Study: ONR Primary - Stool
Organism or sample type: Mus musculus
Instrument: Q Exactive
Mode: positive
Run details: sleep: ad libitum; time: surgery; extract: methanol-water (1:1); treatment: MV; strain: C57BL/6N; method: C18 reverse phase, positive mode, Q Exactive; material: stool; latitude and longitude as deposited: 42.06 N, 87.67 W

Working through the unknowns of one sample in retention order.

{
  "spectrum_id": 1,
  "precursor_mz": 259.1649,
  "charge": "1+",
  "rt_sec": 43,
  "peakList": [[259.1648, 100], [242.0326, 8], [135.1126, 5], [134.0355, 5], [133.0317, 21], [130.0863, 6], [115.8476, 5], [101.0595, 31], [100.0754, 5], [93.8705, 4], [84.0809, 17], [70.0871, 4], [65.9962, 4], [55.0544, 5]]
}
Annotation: C12H23N2O4+; most likely C12H22N2O4 as [M+H]+. No structure assigned. Class: Carboxylic acids and derivatives. Confidence 0.74.
Chance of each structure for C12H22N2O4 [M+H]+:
- N6-Cyclopentyloxycarbon-yl-lysine (Cyc), NC(CCCCNC(=O)OC1CCCC1)C(=O)O (10%)
- 4-[(2-piperidin-4-yloxyacetyl)amino]pentanoic acid, CC(CCC(=O)O)NC(=O)COC1CCNCC1 (4%)
- methyl 4-[1-(2-aminoacetyl)piperidin-3-yl]oxybutanoate, COC(=O)CCCOC1CCCN(C(=O)CN)C1 (3%)
- none of these (83%)
Peak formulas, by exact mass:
- 55.0544 = C4H7+
- 84.0809 = C5H10N+ loss of C7H13NO4
- 100.0754 = C5H10NO+ loss of C7H13NO3
- 101.0595 = C5H9O2+ loss of C7H14N2O2
- 130.0863 = C6H12NO2+ loss of C6H11NO2
- 135.1126 = C5H15N2O2+ loss of C7H8O2
- 259.1648 = precursor

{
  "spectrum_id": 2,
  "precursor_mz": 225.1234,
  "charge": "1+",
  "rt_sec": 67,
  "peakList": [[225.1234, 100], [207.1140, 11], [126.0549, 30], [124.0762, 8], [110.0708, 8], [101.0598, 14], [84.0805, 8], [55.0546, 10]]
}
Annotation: C11H17N2O3+; most likely C11H16N2O3 as [M+H]+. No structure assigned. Confidence 0.80.
Peak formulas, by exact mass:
- 55.0546 = C4H7+ loss of C7H10N2O3
- 84.0805 = C5H10N+ loss of C6H7NO3
- 101.0598 = C5H9O2+ loss of C6H8N2O
- 124.0762 = C7H10NO+ loss of C4H7NO2
- 126.0549 = C6H8NO2+ loss of C5H9NO
- 225.1234 = precursor

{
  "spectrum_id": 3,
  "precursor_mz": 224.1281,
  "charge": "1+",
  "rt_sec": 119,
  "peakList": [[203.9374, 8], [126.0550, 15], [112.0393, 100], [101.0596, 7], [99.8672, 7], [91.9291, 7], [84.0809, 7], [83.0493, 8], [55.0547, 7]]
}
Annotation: Tentative composition C12H18NO3+. Confidence 0.82.
Peak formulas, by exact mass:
- 55.0547 = C4H7+ loss of C8H11NO3
- 83.0493 = C5H7O+ loss of C7H11NO2
- 84.0809 = C5H10N+ loss of C7H8O3
- 101.0596 = C5H9O2+ loss of C7H9NO
- 112.0393 = C5H6NO2+ loss of C7H12O
- 126.0550 = C6H8NO2+ loss of C6H10O

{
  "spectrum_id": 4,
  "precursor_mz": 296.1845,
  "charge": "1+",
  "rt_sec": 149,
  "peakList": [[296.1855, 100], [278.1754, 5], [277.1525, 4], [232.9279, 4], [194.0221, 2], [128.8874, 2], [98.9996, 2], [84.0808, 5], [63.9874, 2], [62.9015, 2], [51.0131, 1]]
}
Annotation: Tentative composition C16H26NO4+.

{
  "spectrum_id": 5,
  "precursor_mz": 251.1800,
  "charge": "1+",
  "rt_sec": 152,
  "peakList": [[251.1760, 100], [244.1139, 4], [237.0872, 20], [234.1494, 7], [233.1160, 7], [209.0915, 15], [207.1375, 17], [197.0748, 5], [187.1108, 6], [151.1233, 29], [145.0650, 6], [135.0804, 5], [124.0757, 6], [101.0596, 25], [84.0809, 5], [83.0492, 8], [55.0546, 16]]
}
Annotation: By mass alone: 55.0546 C4H7+. Formula: undetermined. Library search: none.

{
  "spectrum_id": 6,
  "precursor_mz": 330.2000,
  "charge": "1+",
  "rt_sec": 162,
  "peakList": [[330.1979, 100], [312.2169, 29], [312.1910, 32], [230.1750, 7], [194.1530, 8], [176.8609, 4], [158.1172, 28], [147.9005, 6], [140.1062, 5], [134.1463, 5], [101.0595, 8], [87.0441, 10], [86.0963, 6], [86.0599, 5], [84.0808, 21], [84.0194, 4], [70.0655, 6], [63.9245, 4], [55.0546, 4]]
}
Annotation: Tentative composition C15H28N3O5+. Confidence 0.69.
Peak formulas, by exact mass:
- 55.0546 = C4H7+
- 70.0655 = C4H8N+
- 84.0808 = C5H10N+
- 86.0599 = C4H8NO+
- 86.0963 = C5H12N+
- 87.0441 = C4H7O2+
- 101.0595 = C5H9O2+
- 140.1062 = C8H14NO+ loss of C7H14N2O4
- 158.1172 = C8H16NO2+ loss of C7H12N2O3
- 194.1530 = C12H20NO+ loss of C3H8N2O4
- 230.1750 = C12H24NO3+ loss of C3H4N2O2
- 312.1910 = C15H26N3O4+ loss of H2O

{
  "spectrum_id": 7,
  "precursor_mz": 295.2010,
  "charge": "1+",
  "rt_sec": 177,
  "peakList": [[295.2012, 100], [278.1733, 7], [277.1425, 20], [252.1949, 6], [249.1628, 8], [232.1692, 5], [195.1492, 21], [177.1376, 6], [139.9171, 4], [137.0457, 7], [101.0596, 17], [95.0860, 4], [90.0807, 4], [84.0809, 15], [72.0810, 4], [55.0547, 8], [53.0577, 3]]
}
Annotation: Tentative composition C16H27N2O3+. Confidence 0.58.
Peak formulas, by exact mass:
- 55.0547 = C4H7+
- 72.0810 = C4H10N+
- 84.0809 = C5H10N+
- 95.0860 = C7H11+
- 101.0596 = C5H9O2+ loss of C11H18N2O
- 177.1376 = C11H17N2+ loss of C5H10O3
- 195.1492 = C11H19N2O+ loss of C5H8O2
- 232.1692 = C15H22NO+ loss of CH5NO2
- 252.1949 = C15H26NO2+ loss of HNCO
- 295.2012 = precursor

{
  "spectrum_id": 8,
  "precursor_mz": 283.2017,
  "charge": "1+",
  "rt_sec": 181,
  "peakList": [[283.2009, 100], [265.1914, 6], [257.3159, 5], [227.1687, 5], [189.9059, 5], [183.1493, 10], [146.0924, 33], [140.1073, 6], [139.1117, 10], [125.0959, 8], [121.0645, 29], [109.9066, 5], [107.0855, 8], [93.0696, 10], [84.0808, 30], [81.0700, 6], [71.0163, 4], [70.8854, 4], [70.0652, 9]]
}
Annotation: Tentative composition C15H27N2O3+. This scan alone may not settle the call. Confidence 0.90.
Peak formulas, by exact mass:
- 70.0652 = C4H8N+
- 81.0700 = C6H9+
- 84.0808 = C5H10N+ loss of C10H17NO3
- 93.0696 = C7H9+ loss of C8H18N2O3
- 107.0855 = C8H11+ loss of C7H16N2O3
- 121.0645 = C8H9O+ loss of C7H18N2O2
- 125.0959 = C8H13O+ loss of C7H14N2O2
- 139.1117 = C9H15O+ loss of C6H12N2O2
- 140.1073 = C8H14NO+ loss of C7H13NO2
- 183.1493 = C10H19N2O+ loss of C5H8O2
- 265.1914 = C15H25N2O2+ loss of H2O
- 283.2009 = precursor
